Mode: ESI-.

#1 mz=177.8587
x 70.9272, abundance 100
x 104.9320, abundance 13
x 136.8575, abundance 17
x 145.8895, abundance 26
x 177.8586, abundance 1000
Likely inorganic or metal-containing ion. Estimated probability 0.65. RT = 1835 s CE 21.5.

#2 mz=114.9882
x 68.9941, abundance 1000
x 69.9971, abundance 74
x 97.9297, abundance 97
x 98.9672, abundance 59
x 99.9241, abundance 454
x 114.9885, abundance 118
Likely inorganic or metal-containing ion. This scan alone may not settle the call. Estimated probability 0.78. The spectrum may be mixed. RT = 1837 s CE 21.5.

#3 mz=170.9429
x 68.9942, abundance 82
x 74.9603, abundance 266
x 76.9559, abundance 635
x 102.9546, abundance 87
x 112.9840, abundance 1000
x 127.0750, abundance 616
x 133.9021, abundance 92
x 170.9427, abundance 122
Likely inorganic or metal-containing ion. Estimated probability 0.80. The spectrum may be mixed. RT = 1837 s CE 21.5.

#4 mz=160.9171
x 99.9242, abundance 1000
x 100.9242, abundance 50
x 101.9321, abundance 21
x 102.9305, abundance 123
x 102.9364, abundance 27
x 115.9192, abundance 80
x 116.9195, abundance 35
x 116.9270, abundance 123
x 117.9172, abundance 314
Likely inorganic or metal-containing ion. Estimated probability 0.80. The spectrum may be mixed. RT = 1848 s CE 21.5.

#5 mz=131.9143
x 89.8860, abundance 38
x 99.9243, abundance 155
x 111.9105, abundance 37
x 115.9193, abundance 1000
Likely inorganic or metal-containing ion. Estimated probability 0.65. RT = 1996 s CE 21.5.

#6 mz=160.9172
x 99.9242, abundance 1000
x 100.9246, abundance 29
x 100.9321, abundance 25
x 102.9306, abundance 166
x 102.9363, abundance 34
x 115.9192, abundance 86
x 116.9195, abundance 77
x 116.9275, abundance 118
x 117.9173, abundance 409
Likely inorganic or metal-containing ion. Estimated probability 0.80. The spectrum may be mixed. RT = 2245 s CE 21.5.

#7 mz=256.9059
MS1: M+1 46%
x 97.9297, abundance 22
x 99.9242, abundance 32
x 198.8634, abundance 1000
Likely inorganic or metal-containing ion. This scan alone may not settle the call. Estimated probability 0.78. RT = 2311 s CE 21.5.

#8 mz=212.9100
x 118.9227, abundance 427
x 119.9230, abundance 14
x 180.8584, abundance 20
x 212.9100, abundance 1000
Likely inorganic or metal-containing ion. Estimated probability 0.80. RT = 2326 s CE 21.5.

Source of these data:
Organism or sample type: Solanum lycopersicum
Mass spectrometer: Thermo Q Exactive Plus Orbitrap
Preparation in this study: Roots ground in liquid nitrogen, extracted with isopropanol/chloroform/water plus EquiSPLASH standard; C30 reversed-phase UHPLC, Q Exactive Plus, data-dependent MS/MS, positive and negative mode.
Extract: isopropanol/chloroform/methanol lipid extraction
Strain: Moneymaker
Treatment: hypoxia (48 h waterlogging)
Method: C30 reversed phase, negative mode
Material: roots
Title: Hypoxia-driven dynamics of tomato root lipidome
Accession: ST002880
